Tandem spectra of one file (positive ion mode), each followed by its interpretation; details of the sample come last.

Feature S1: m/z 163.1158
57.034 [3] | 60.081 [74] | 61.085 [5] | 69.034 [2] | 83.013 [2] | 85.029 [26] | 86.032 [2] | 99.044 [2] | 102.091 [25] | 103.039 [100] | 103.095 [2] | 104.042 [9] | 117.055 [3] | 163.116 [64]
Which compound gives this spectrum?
Composition C7H16NO3+; not identified further. What was isolated is the M+1 isotope of that ion. Eluted at 0.3 min.

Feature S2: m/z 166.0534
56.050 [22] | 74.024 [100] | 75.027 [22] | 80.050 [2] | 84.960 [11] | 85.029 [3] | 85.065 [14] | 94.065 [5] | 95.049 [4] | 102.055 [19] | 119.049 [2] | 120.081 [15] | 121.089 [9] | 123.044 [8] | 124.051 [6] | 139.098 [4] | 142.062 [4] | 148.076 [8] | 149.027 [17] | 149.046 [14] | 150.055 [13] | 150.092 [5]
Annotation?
Likely Methionine sulfoxide, C[S+]([O-])CCC(N)C(=O)O (C5H11NO3S, [M+H]+). Class: Carboxylic acids and derivatives. Eluted at 0.3 min.
Peak formulas, by exact mass: 149.027 C5H9O3S+ (loss of NH3) | 102.055 C4H8NO2+ (loss of CH4OS) | 85.065 C5H9O+ (loss of H3NO2S) | 74.024 C2H4NO2+ (loss of C3H8OS) | 56.050 C3H6N+
Structure candidates for C5H11NO3S [M+H]+, most likely first: Methionine sulfoxide, C[S+]([O-])CCC(N)C(=O)O (72%) | other (28%)

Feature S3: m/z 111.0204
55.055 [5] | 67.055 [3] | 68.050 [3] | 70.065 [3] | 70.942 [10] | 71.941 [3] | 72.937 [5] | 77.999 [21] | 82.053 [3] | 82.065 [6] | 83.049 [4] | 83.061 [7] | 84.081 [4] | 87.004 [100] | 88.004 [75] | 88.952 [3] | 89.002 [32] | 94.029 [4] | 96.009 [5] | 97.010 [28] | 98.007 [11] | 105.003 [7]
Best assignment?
Unknown. Eluted at 0.6 min.

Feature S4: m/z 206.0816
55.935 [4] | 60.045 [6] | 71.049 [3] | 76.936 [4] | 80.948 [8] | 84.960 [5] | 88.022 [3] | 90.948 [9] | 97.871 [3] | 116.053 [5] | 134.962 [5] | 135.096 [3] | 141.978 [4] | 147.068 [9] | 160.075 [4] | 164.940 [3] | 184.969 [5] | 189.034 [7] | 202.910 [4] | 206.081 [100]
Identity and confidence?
Composition C11H12NO3+; not identified further. This scan alone may not settle the call. Eluted at 0.7 min.

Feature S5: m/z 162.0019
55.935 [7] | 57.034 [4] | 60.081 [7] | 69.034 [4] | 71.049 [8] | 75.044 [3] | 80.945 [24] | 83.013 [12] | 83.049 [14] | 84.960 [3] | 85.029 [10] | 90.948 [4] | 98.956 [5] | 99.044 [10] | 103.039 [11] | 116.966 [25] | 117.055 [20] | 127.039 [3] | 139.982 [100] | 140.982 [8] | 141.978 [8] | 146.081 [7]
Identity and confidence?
Low-mass fragments fit 83.013 C4H3O2+. Eluted at 1.2 min.

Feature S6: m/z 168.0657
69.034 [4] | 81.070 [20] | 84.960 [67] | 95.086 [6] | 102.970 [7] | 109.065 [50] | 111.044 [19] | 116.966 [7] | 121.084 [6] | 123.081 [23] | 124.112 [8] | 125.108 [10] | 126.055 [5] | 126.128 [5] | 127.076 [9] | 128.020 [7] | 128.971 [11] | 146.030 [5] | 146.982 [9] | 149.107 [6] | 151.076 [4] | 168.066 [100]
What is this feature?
Best ion formula, uncertain: C8H10NO3+. Eluted at 1.9 min.

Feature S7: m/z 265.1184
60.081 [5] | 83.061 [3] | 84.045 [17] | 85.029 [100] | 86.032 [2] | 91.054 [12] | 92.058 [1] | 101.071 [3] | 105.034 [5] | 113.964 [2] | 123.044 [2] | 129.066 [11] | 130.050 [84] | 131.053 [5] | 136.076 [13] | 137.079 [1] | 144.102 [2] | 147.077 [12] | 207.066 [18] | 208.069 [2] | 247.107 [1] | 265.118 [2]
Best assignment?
Likely Phenylacetylglutamine, NC(=O)CCC(NC(=O)Cc1ccccc1)C(=O)O (C13H16N2O4, [M+H]+). Eluted at 2.1 min.
Peak formulas, by exact mass: 265.118 precursor | 207.066 C11H11O4+ (loss of C2H6N2) | 147.077 C5H11N2O3+ | 136.076 C8H10NO+ | 130.050 C5H8NO3+ | 129.066 C5H9N2O2+ | 105.034 C7H5O+ | 91.054 C7H7+ benzyl/tropylium | 85.029 C4H5O2+ | 84.045 C4H6NO+ | 60.081 C3H10N+
Structure candidates for C13H16N2O4 [M+H]+, most likely first: Phenylacetylglutamine, NC(=O)CCC(NC(=O)Cc1ccccc1)C(=O)O (84%) | other (16%)

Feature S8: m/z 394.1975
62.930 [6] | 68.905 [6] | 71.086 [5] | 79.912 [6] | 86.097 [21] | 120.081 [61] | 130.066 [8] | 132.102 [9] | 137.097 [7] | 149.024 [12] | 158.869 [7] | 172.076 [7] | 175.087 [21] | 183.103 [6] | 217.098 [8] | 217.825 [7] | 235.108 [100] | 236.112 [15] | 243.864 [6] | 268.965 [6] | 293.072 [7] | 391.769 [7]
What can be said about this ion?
Likely formula C19H27N3O6 ([M+H]+, ion C19H28N3O6+). Eluted at 2.8 min.
Peak formulas, by exact mass: 235.108 C12H15N2O3+ | 217.098 C12H13N2O2+ | 175.087 C10H11N2O+ | 172.076 C11H10NO+ | 149.024 C8H5O3+ | 137.097 C9H13O+ | 132.102 C6H14NO2+ | 130.066 C9H8N+ | 120.081 C8H10N+ | 86.097 C5H12N+ | 71.086 C5H11+
Structure candidates for C19H27N3O6 [M+H]+, most likely first: Asp-Phe-Leu, CC(C)CC(NC(=O)C(Cc1ccccc1)NC(=O)C(N)CC(=O)O)C(=O)O (30%) | Asp-Phe-Ile, CCC(C)C(NC(=O)C(Cc1ccccc1)NC(=O)C(N)CC(=O)O)C(=O)O (18%) | other (52%)

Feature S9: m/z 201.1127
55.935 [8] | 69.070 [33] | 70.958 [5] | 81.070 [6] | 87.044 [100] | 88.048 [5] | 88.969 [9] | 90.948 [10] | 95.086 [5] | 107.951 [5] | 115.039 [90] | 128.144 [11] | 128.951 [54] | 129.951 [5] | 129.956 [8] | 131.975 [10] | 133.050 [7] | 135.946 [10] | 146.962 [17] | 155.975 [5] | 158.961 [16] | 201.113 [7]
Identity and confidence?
Best ion formula, uncertain: C10H17O4+. Eluted at 3.5 min.
Peak formulas, by exact mass: 201.113 precursor | 133.050 C5H9O4+ (loss of C5H8) | 115.039 C5H7O3+ (loss of C5H10O) | 95.086 C7H11+ | 87.044 C4H7O2+ | 81.070 C6H9+ | 69.070 C5H9+
Structure candidates for C10H16O4 [M+H]+, most likely first: 1,7-dioxacyclododecane-2,6-dione, O=C1CCCC(=O)OCCCCCO1 (17%) | other (83%)

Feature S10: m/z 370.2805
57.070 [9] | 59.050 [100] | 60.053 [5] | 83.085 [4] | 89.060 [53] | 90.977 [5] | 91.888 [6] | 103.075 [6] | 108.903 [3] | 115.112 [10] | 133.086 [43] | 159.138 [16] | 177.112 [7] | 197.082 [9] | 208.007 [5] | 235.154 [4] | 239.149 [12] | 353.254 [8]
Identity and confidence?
Likely formula C17H36O7 ([M+NH4]+, ion C17H40NO7+). Class: Organooxygen compounds. This scan alone may not settle the call. Eluted at 3.6 min.
Peak formulas, by exact mass: 353.254 C17H37O7+ (loss of NH3) | 239.149 C10H23O6+ | 177.112 C8H17O4+ | 159.138 C9H19O2+ | 133.086 C6H13O3+ | 115.112 C7H15O+ | 103.075 C5H11O2+ | 89.060 C4H9O2+ | 59.050 C3H7O+ | 57.070 C4H9+

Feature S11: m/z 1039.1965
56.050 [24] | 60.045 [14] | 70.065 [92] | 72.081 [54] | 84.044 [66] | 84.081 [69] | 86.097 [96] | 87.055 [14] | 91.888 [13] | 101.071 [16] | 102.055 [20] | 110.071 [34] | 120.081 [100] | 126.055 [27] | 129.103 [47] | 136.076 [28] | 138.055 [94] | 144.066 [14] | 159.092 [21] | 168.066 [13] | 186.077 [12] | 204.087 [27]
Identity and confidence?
Low-mass fragments fit 168.066 C8H10NO3+, 159.092 C10H11N2+, 144.066 C6H10NO3+, 138.055 C7H8NO2+, 136.076 C8H10NO+, 129.103 C6H13N2O+, 126.055 C6H8NO2+, 120.081 C8H10N+, 110.071 C5H8N3+, 102.055 C4H8NO2+, 101.071 C4H9N2O+, 87.055 C3H7N2O+, 86.097 C5H12N+, 84.081 C5H10N+, 84.044 C4H6NO+, 72.081 C4H10N+, 70.065 C4H8N+, 60.045 C2H6NO+, 56.050 C3H6N+. Possible markers: 159.092 (tryptophan immonium), 136.076 (tyrosine immonium), 120.081 (phenylalanine immonium). Eluted at 4.3 min.

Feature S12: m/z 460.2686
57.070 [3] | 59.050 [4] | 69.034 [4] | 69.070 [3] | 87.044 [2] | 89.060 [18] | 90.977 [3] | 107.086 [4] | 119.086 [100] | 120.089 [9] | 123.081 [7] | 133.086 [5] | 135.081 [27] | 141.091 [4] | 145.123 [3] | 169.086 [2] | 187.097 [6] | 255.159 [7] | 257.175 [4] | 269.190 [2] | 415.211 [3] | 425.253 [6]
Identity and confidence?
Low-mass fragments fit 135.081 C9H11O+, 133.086 C6H13O3+, 123.081 C8H11O+, 119.086 C9H11+, 89.060 C4H9O2+. Possible markers: 89.060 (polyethylene glycol unit). Tentative formulas, best first: C26H38NO6+ 0.20. Eluted at 4.8 min.

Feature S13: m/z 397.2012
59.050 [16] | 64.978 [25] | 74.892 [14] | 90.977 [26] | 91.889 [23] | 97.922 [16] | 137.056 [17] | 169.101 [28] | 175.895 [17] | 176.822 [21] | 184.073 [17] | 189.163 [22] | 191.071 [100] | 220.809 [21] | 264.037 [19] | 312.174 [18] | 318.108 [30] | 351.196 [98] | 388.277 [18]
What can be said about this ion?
Best ion formula, uncertain: C24H29O5+. Eluted at 4.8 min.
Peak formulas, by exact mass: 351.196 C23H27O3+ (loss of CH2O2) | 191.071 C11H11O3+ | 189.163 C14H21+ | 184.073 C9H12O4+• | 169.101 C13H13+ | 59.050 C3H7O+

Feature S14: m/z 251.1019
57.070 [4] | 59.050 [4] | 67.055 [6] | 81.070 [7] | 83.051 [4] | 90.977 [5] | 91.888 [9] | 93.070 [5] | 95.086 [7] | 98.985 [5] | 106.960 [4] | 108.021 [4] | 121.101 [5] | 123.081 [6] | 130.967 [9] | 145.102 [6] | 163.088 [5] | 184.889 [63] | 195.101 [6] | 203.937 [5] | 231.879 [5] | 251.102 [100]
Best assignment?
Low-mass fragments fit 123.081 C8H11O+, 121.101 C9H13+, 95.086 C7H11+, 93.070 C7H9+, 81.070 C6H9+, 67.055 C5H7+, 57.070 C4H9+. Eluted at 4.9 min.

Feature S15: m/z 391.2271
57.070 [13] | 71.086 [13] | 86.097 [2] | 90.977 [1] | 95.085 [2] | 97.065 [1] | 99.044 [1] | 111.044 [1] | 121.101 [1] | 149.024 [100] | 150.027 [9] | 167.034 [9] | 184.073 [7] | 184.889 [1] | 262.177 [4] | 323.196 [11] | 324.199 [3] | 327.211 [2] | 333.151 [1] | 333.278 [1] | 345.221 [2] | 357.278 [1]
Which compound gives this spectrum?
Low-mass fragments fit 71.086 C5H11+, 57.070 C4H9+. Eluted at 6.3 min.

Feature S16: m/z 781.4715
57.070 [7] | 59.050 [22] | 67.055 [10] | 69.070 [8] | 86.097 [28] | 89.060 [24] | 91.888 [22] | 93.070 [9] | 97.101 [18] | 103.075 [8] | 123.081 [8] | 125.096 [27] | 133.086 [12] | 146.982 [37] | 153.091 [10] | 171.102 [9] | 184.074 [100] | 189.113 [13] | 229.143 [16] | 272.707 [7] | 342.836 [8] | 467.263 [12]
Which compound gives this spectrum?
Low-mass fragments fit 171.102 C9H15O3+, 153.091 C9H13O2+, 133.086 C6H13O3+, 125.096 C8H13O+, 123.081 C8H11O+, 103.075 C5H11O2+, 97.101 C7H13+, 93.070 C7H9+, 89.060 C4H9O2+, 86.097 C5H12N+, 69.070 C5H9+, 67.055 C5H7+, 59.050 C3H7O+, 57.070 C4H9+. Possible markers: 89.060 (polyethylene glycol unit). Eluted at 6.3 min.

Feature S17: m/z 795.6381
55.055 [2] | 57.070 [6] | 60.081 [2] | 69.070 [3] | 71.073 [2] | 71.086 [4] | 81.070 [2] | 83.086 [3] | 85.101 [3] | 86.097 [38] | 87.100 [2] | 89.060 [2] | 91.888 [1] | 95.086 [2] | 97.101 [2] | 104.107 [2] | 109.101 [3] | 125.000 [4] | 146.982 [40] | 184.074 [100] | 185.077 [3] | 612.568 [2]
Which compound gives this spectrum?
Low-mass fragments fit 86.097 C5H12N+, 57.070 C4H9+. Eluted at 6.6 min.

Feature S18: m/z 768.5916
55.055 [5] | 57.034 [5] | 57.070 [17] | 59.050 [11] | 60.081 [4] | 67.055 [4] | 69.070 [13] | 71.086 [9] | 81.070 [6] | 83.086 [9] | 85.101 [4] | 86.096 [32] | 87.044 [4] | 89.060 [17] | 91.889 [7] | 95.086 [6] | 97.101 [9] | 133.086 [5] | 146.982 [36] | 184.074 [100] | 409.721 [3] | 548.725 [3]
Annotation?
Tentatively the lipid PC O-36:4 (C44H82NO7P, [M+H]+). This scan alone may not settle the call. Eluted at 6.6 min.
Peak formulas, by exact mass: 184.074 C5H15NO4P+ | 97.101 C7H13+ | 95.086 C7H11+ | 87.044 C4H7O2+ | 86.096 C5H12N+ | 83.086 C6H11+ | 81.070 C6H9+ | 71.086 C5H11+ | 69.070 C5H9+ | 59.050 C3H7O+ | 57.070 C4H9+ | 57.034 C3H5O+ | 55.055 C4H7+

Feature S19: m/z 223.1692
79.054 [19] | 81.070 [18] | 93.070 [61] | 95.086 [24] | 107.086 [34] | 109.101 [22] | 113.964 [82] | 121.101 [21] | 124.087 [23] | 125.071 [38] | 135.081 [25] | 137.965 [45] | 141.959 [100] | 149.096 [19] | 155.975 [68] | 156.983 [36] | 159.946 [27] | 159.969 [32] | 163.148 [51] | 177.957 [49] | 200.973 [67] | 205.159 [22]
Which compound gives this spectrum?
Best ion formula, uncertain: C14H23O2+. Some main peaks are unassigned, so the spectrum may be mixed. Eluted at 6.7 min.

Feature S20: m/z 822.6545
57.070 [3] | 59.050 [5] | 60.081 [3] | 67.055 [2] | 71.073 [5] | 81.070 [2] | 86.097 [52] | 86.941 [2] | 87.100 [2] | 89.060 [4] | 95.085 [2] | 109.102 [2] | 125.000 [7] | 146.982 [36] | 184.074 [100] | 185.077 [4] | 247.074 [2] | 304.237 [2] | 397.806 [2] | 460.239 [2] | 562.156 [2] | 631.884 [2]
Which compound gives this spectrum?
Best ion formula, uncertain: C46H91N2NaO6P+. What was isolated is the M+1 isotope of that ion. Eluted at 6.8 min.

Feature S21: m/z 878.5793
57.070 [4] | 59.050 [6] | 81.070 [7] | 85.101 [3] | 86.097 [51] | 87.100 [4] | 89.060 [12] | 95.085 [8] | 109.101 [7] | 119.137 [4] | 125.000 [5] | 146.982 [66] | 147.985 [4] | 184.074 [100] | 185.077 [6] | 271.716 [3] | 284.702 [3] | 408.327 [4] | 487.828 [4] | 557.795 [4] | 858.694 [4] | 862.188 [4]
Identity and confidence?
Low-mass fragments fit 109.101 C8H13+, 95.085 C7H11+, 89.060 C4H9O2+, 86.097 C5H12N+, 81.070 C6H9+, 59.050 C3H7O+. Eluted at 6.8 min.

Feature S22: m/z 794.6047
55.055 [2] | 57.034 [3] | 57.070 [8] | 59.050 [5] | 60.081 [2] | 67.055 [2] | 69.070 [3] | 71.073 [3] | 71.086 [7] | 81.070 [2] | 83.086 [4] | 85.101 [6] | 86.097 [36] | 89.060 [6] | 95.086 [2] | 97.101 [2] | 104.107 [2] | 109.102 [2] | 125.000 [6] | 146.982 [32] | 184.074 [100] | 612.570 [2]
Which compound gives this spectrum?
Likely formula C46H84NO7P ([M+H]+, ion C46H85NO7P+). This scan alone may not settle the call. Eluted at 6.9 min.
Peak formulas, by exact mass: 184.074 C5H15NO4P+ | 125.000 C2H6O4P+ | 86.097 C5H12N+ | 85.101 C6H13+ | 71.086 C5H11+ | 59.050 C3H7O+ | 57.070 C4H9+

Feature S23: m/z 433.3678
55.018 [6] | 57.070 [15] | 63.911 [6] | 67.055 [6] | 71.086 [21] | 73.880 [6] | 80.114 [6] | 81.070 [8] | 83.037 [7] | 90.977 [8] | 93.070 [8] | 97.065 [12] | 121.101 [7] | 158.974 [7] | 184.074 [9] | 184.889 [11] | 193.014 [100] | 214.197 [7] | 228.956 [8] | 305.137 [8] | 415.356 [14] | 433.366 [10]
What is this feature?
Best ion formula, uncertain: C28H49O3+. Some main peaks are unassigned, so the spectrum may be mixed. Eluted at 6.9 min.

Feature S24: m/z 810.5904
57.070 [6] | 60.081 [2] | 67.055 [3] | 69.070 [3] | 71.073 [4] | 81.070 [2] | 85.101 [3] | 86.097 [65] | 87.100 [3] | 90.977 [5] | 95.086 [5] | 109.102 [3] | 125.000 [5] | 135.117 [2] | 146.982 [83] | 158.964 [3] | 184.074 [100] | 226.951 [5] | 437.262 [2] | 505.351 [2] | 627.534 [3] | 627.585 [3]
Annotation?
Low-mass fragments fit 95.086 C7H11+, 86.097 C5H12N+, 57.070 C4H9+. Eluted at 8.3 min.

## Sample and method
Species: Homo sapiens
Mass spectrometer: Q Exactive
Study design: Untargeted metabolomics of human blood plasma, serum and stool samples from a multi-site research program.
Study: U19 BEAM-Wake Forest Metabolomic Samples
